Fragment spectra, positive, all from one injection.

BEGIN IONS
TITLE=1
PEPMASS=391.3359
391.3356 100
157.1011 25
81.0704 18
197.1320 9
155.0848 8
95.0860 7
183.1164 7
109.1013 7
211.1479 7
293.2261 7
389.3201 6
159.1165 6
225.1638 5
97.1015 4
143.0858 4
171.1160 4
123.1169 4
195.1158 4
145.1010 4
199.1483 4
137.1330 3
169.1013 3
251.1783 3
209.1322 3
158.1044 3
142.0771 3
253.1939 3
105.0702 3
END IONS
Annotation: Ion formula probably C29H43+. Class: Steroids and steroid derivatives. RT = 12.1 min.
Peak assignments: 391.3356 = C29H43+ (precursor) | 293.2261 = C22H29+ (C7H14 lost) | 253.1939 = C19H25+ (C10H18 lost) | 251.1783 = C19H23+ (C10H20 lost) | 225.1638 = C17H21+ (C12H22 lost) | 211.1479 = C16H19+ (C13H24 lost) | 209.1322 = C16H17+ (C13H26 lost) | 199.1483 = C15H19+ (C14H24 lost) | 197.1320 = C15H17+ (C14H26 lost) | 195.1158 = C15H15+ (C14H28 lost) | 183.1164 = C14H15+ | 171.1160 = C13H15+ | 169.1013 = C13H13+ | 159.1165 = C12H15+ | 157.1011 = C12H13+ | 155.0848 = C12H11+ | 145.1010 = C11H13+ | 143.0858 = C11H11+ | 142.0771 = C11H10+• | 137.1330 = C10H17+ | 123.1169 = C9H15+ | 109.1013 = C8H13+ | 105.0702 = C8H9+ | 97.1015 = C7H13+ | 95.0860 = C7H11+ | 81.0704 = C6H9+

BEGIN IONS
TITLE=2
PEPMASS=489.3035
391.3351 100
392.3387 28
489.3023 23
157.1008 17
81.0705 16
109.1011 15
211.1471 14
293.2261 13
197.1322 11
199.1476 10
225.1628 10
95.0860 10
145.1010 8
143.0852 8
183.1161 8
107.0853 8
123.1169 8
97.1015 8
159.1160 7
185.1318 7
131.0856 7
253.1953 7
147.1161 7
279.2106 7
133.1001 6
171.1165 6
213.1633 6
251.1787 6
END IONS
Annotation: Tentative formulas, best first: C29H45O4S+ (score 0.24, explains 93%). By mass alone: 171.1165 C13H15+, 159.1160 C12H15+, 157.1008 C12H13+, 147.1161 C11H15+, 145.1010 C11H13+, 143.0852 C11H11+, 131.0856 C10H11+, 123.1169 C9H15+, 109.1011 C8H13+, 107.0853 C8H11+, 97.1015 C7H13+, 95.0860 C7H11+, 81.0705 C6H9+. RT = 12.1 min

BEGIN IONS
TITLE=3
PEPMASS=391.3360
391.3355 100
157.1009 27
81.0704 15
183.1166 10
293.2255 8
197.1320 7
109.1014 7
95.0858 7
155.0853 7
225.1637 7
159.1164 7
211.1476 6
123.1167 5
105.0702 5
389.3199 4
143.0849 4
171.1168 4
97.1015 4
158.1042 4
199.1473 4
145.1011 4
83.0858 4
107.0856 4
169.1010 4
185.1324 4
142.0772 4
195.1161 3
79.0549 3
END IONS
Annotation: Ion formula probably C29H43+. Class: Steroids and steroid derivatives. RT = 12.1 min.
Peak assignments: 391.3355 = C29H43+ (precursor) | 293.2255 = C22H29+ (C7H14 lost) | 225.1637 = C17H21+ (C12H22 lost) | 211.1476 = C16H19+ (C13H24 lost) | 199.1473 = C15H19+ (C14H24 lost) | 197.1320 = C15H17+ (C14H26 lost) | 195.1161 = C15H15+ (C14H28 lost) | 185.1324 = C14H17+ | 183.1166 = C14H15+ | 171.1168 = C13H15+ | 169.1010 = C13H13+ | 159.1164 = C12H15+ | 157.1009 = C12H13+ | 155.0853 = C12H11+ | 145.1011 = C11H13+ | 143.0849 = C11H11+ | 142.0772 = C11H10+• | 123.1167 = C9H15+ | 109.1014 = C8H13+ | 107.0856 = C8H11+ | 105.0702 = C8H9+ | 97.1015 = C7H13+ | 95.0858 = C7H11+ | 83.0858 = C6H11+ | 81.0704 = C6H9+ | 79.0549 = C6H7+

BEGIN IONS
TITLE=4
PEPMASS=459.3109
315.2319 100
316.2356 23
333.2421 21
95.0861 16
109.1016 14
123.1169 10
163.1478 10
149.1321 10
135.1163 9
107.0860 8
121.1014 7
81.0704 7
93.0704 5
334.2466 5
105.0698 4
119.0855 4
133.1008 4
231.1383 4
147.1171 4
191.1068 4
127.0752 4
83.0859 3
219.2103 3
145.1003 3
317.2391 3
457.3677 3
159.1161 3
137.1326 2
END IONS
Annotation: Likely formula C28H42O5 ([M+H]+, ion C28H43O5+). Class: Prenol lipids. RT = 13.5 min.
Candidates for C28H42O5 [M+H]+, with the chance of each: Chaxine B, CC(C)C(C)C=CC(C)C1CCC2C(=CC(=O)OC3(C)CCC(O)CC3=O)C(=O)CCC21C 0.25 | CC(C)C(C)C=CC(C)C1CCC2C(=CC(=O)OC3CCC(C)(O)C(=O)C3)C(=O)CCC21C 0.13 | something else 0.62
Peak assignments: 333.2421 = C21H33O3+ (C7H10O2 lost) | 315.2319 = C21H31O2+ (C7H12O3 lost) | 231.1383 = C15H19O2+ | 163.1478 = C12H19+ | 149.1321 = C11H17+ | 147.1171 = C11H15+ | 135.1163 = C10H15+ | 133.1008 = C10H13+ | 123.1169 = C9H15+ | 121.1014 = C9H13+ | 119.0855 = C9H11+ | 109.1016 = C8H13+ | 107.0860 = C8H11+ | 105.0698 = C8H9+ | 95.0861 = C7H11+ | 93.0704 = C7H9+ | 81.0704 = C6H9+

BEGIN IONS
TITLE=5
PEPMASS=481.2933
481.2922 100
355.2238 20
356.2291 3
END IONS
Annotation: Likely formula C28H42O5 ([M+Na]+, ion C28H42NaO5+). RT = 13.5 min.
Candidates for C28H42O5 [M+Na]+, with the chance of each: Chaxine B, CC(C)C(C)C=CC(C)C1CCC2C(=CC(=O)OC3(C)CCC(O)CC3=O)C(=O)CCC21C 0.30 | CC(C)C(C)C=CC(C)C1CCC2C(=CC(=O)OC3CCC(C)(O)C(=O)C3)C(=O)CCC21C 0.03 | something else 0.67
Peak assignments: 481.2922 = C28H42NaO5+ (precursor) | 355.2238 = C21H32NaO3+ (C7H10O2 lost)

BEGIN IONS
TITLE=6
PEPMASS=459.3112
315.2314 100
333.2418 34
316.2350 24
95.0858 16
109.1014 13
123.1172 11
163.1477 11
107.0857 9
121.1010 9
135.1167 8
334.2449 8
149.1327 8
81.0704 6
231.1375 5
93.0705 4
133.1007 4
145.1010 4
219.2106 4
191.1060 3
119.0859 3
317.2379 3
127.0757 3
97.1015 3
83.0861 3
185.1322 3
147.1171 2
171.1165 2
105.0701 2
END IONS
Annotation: Likely formula C28H42O5 ([M+H]+, ion C28H43O5+). Class: Prenol lipids. RT = 13.6 min.
Candidates for C28H42O5 [M+H]+, with the chance of each: Chaxine B, CC(C)C(C)C=CC(C)C1CCC2C(=CC(=O)OC3(C)CCC(O)CC3=O)C(=O)CCC21C 0.25 | CC(C)C(C)C=CC(C)C1CCC2C(=CC(=O)OC3CCC(C)(O)C(=O)C3)C(=O)CCC21C 0.13 | something else 0.62
Peak assignments: 333.2418 = C21H33O3+ (C7H10O2 lost) | 315.2314 = C21H31O2+ (C7H12O3 lost) | 231.1375 = C15H19O2+ | 163.1477 = C12H19+ | 149.1327 = C11H17+ | 135.1167 = C10H15+ | 133.1007 = C10H13+ | 123.1172 = C9H15+ | 121.1010 = C9H13+ | 109.1014 = C8H13+ | 107.0857 = C8H11+ | 95.0858 = C7H11+ | 93.0705 = C7H9+ | 81.0704 = C6H9+

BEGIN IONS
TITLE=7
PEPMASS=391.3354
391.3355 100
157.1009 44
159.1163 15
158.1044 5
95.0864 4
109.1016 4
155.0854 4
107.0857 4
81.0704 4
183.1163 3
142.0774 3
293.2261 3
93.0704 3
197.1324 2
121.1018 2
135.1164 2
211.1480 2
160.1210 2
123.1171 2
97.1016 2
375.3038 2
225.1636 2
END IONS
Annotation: Ion formula probably C29H43+. Another ion of the same compound would help confirm this. RT = 13.6 min.
Peak assignments: 391.3355 = C29H43+ (precursor) | 375.3038 = C28H39+ (CH4 lost) | 293.2261 = C22H29+ (C7H14 lost) | 225.1636 = C17H21+ (C12H22 lost) | 211.1480 = C16H19+ (C13H24 lost) | 197.1324 = C15H17+ (C14H26 lost) | 183.1163 = C14H15+ | 159.1163 = C12H15+ | 157.1009 = C12H13+ | 155.0854 = C12H11+ | 135.1164 = C10H15+ | 123.1171 = C9H15+ | 121.1018 = C9H13+ | 109.1016 = C8H13+ | 107.0857 = C8H11+ | 97.1016 = C7H13+ | 95.0864 = C7H11+ | 93.0704 = C7H9+ | 81.0704 = C6H9+

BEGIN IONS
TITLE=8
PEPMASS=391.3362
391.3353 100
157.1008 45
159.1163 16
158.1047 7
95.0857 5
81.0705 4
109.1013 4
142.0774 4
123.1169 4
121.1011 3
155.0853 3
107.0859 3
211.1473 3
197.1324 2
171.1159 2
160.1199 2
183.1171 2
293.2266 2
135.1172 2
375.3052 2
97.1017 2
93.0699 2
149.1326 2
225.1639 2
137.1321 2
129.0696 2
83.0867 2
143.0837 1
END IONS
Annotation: Ion formula probably C29H43+. Another ion of the same compound would help confirm this. RT = 13.6 min.
Peak assignments: 391.3353 = C29H43+ (precursor) | 293.2266 = C22H29+ (C7H14 lost) | 211.1473 = C16H19+ (C13H24 lost) | 197.1324 = C15H17+ (C14H26 lost) | 183.1171 = C14H15+ | 171.1159 = C13H15+ | 159.1163 = C12H15+ | 157.1008 = C12H13+ | 155.0853 = C12H11+ | 135.1172 = C10H15+ | 123.1169 = C9H15+ | 121.1011 = C9H13+ | 109.1013 = C8H13+ | 107.0859 = C8H11+ | 95.0857 = C7H11+ | 81.0705 = C6H9+

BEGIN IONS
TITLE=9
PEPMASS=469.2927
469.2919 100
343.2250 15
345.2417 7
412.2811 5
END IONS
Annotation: Likely formula C27H42O5 ([M+Na]+, ion C27H42NaO5+). This scan alone may not settle the call. RT = 14.0 min.
Peak assignments: 469.2919 = C27H42NaO5+ (precursor) | 345.2417 = C22H33O3+ (C5H9NaO2 lost)

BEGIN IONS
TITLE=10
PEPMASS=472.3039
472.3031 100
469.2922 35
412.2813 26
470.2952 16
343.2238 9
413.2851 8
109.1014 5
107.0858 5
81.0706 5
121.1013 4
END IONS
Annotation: Likely formula C26H43NO5 ([M+Na]+, ion C26H43NNaO5+). RT = 14.1 min

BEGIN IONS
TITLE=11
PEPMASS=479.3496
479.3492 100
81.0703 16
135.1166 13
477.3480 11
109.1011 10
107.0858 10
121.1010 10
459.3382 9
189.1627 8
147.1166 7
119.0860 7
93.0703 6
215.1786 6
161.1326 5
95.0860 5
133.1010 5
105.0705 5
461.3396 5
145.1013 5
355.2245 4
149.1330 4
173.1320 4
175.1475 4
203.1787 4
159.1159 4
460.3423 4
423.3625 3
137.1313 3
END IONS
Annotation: Ion formula probably C32H47O3+. RT = 14.1 min.
Peak assignments: 479.3492 = C32H47O3+ (precursor) | 461.3396 = C32H45O2+ (H2O lost) | 423.3625 = C30H47O+ (C2O2 lost) | 215.1786 = C16H23+ | 203.1787 = C15H23+ | 189.1627 = C14H21+ | 175.1475 = C13H19+ | 173.1320 = C13H17+ | 161.1326 = C12H17+ | 159.1159 = C12H15+ | 149.1330 = C11H17+ | 147.1166 = C11H15+ | 145.1013 = C11H13+ | 135.1166 = C10H15+ | 133.1010 = C10H13+ | 121.1010 = C9H13+ | 119.0860 = C9H11+ | 109.1011 = C8H13+ | 107.0858 = C8H11+ | 105.0705 = C8H9+ | 95.0860 = C7H11+ | 93.0703 = C7H9+ | 81.0703 = C6H9+

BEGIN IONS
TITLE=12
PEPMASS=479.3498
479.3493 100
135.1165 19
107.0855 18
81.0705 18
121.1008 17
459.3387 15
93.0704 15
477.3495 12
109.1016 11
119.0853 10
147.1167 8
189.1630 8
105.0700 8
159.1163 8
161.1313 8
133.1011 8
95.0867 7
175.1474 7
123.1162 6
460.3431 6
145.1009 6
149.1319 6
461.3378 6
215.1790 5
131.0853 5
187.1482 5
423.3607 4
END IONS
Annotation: Ion formula probably C32H47O3+. RT = 14.1 min.
Peak assignments: 479.3493 = C32H47O3+ (precursor) | 423.3607 = C30H47O+ (C2O2 lost) | 215.1790 = C16H23+ | 189.1630 = C14H21+ | 187.1482 = C14H19+ | 175.1474 = C13H19+ | 159.1163 = C12H15+ | 149.1319 = C11H17+ | 147.1167 = C11H15+ | 145.1009 = C11H13+ | 135.1165 = C10H15+ | 133.1011 = C10H13+ | 131.0853 = C10H11+ | 123.1162 = C9H15+ | 121.1008 = C9H13+ | 119.0853 = C9H11+ | 109.1016 = C8H13+ | 107.0855 = C8H11+ | 105.0700 = C8H9+ | 93.0704 = C7H9+ | 81.0705 = C6H9+

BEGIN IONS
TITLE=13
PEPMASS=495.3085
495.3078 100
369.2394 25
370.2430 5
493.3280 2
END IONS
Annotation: Ion formula probably C29H44NaO5+. Another ion of the same compound would help confirm this. RT = 14.2 min.
Peak assignments: 495.3078 = C29H44NaO5+ (precursor) | 369.2394 = C22H34NaO3+ (C7H10O2 lost)

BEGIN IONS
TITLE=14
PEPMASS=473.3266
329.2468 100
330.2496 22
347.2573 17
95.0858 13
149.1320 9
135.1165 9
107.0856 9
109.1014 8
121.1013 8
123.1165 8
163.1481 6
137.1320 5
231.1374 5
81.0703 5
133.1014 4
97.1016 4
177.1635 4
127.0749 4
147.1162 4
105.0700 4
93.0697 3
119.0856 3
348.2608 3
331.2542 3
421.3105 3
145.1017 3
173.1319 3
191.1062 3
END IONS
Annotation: Likely formula C29H44O5 ([M+H]+, ion C29H45O5+). RT = 14.2 min.
Peak assignments: 347.2573 = C22H35O3+ (C7H10O2 lost) | 329.2468 = C22H33O2+ (C7H12O3 lost) | 231.1374 = C15H19O2+ | 177.1635 = C13H21+ | 163.1481 = C12H19+ | 149.1320 = C11H17+ | 137.1320 = C10H17+ | 135.1165 = C10H15+ | 133.1014 = C10H13+ | 123.1165 = C9H15+ | 121.1013 = C9H13+ | 109.1014 = C8H13+ | 107.0856 = C8H11+ | 97.1016 = C7H13+ | 95.0858 = C7H11+ | 81.0703 = C6H9+

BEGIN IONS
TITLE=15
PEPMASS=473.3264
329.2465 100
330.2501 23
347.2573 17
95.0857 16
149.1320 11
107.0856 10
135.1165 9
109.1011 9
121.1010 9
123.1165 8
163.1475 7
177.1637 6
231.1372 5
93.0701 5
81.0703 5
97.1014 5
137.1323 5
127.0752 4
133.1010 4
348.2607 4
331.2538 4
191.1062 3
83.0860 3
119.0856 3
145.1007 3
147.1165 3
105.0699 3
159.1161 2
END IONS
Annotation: Likely formula C29H44O5 ([M+H]+, ion C29H45O5+). RT = 14.2 min.
Peak assignments: 347.2573 = C22H35O3+ (C7H10O2 lost) | 329.2465 = C22H33O2+ (C7H12O3 lost) | 231.1372 = C15H19O2+ | 177.1637 = C13H21+ | 163.1475 = C12H19+ | 149.1320 = C11H17+ | 137.1323 = C10H17+ | 135.1165 = C10H15+ | 133.1010 = C10H13+ | 127.0752 = C7H11O2+ | 123.1165 = C9H15+ | 121.1010 = C9H13+ | 109.1011 = C8H13+ | 107.0856 = C8H11+ | 97.1014 = C7H13+ | 95.0857 = C7H11+ | 93.0701 = C7H9+ | 81.0703 = C6H9+

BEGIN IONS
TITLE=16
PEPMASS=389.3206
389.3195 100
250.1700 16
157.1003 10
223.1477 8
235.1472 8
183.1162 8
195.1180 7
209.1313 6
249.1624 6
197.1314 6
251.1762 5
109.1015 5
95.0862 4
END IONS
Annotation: Ion formula probably C29H41+. Another ion of the same compound would help confirm this. RT = 14.3 min.
Peak assignments: 389.3195 = C29H41+ (precursor) | 249.1624 = C19H21+ (C10H20 lost) | 235.1472 = C18H19+ (C11H22 lost) | 223.1477 = C17H19+ (C12H22 lost) | 209.1313 = C16H17+ (C13H24 lost) | 197.1314 = C15H17+ (C14H24 lost) | 183.1162 = C14H15+ | 157.1003 = C12H13+ | 109.1015 = C8H13+ | 95.0862 = C7H11+

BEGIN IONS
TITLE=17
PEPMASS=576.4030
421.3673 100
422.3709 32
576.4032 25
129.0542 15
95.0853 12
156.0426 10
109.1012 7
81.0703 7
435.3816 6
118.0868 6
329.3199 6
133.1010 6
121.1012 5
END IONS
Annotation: Ion formula probably C30H59NO7P+. RT = 14.5 min.
Peak assignments: 576.4032 = C30H59NO7P+ (precursor) | 435.3816 = C28H51O3+ (C2H8NO4P lost) | 421.3673 = C27H49O3+ (C3H10NO4P lost) | 329.3199 = C24H41+ | 156.0426 = C3H11NO4P+ | 133.1010 = C10H13+ | 129.0542 = C6H9O3+ | 121.1012 = C9H13+ | 118.0868 = C5H12NO2+ | 109.1012 = C8H13+ | 95.0853 = C7H11+ | 81.0703 = C6H9+

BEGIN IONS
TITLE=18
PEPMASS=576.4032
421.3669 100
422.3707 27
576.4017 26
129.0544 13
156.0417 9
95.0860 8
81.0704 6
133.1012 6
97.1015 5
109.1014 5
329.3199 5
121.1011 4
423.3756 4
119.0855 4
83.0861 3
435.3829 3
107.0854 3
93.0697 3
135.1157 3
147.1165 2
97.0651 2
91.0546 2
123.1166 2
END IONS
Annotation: Ion formula probably C30H59NO7P+. RT = 14.5 min.
Peak assignments: 576.4017 = C30H59NO7P+ (precursor) | 421.3669 = C27H49O3+ (C3H10NO4P lost) | 329.3199 = C24H41+ | 156.0417 = C3H11NO4P+ | 133.1012 = C10H13+ | 129.0544 = C6H9O3+ | 121.1011 = C9H13+ | 109.1014 = C8H13+ | 97.1015 = C7H13+ | 95.0860 = C7H11+ | 81.0704 = C6H9+

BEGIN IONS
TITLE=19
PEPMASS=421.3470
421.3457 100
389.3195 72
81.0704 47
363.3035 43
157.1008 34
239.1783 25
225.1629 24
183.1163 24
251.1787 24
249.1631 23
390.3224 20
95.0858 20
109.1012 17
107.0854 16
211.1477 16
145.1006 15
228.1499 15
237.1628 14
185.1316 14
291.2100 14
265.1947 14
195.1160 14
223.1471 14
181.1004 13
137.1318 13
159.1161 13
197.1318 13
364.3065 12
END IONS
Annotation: Ion formula probably C30H45O+. RT = 14.6 min.
Peak assignments: 421.3457 = C30H45O+ (precursor) | 389.3195 = C29H41+ (CH4O lost) | 363.3035 = C27H39+ (C3H6O lost) | 291.2100 = C22H27+ (C8H18O lost) | 265.1947 = C20H25+ (C10H20O lost) | 251.1787 = C19H23+ (C11H22O lost) | 249.1631 = C19H21+ (C11H24O lost) | 239.1783 = C18H23+ (C12H22O lost) | 237.1628 = C18H21+ (C12H24O lost) | 228.1499 = C16H20O+• | 225.1629 = C17H21+ (C13H24O lost) | 223.1471 = C17H19+ (C13H26O lost) | 211.1477 = C16H19+ | 197.1318 = C15H17+ | 195.1160 = C15H15+ | 185.1316 = C14H17+ | 183.1163 = C14H15+ | 181.1004 = C14H13+ | 159.1161 = C12H15+ | 157.1008 = C12H13+ | 145.1006 = C11H13+ | 137.1318 = C10H17+ | 109.1012 = C8H13+ | 107.0854 = C8H11+ | 95.0858 = C7H11+ | 81.0704 = C6H9+

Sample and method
Organism or sample type: Lamellodysidea (sponge)
Study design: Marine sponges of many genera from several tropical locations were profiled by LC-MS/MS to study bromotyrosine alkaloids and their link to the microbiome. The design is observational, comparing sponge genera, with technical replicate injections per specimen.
Sample: setting: Solomon Islands; extract: dichloromethane-methanol (1:1); material: frozen sponge tissue; method: C18 reversed phase, positive ESI, Bruker ImpactII Qq-TOF
Title: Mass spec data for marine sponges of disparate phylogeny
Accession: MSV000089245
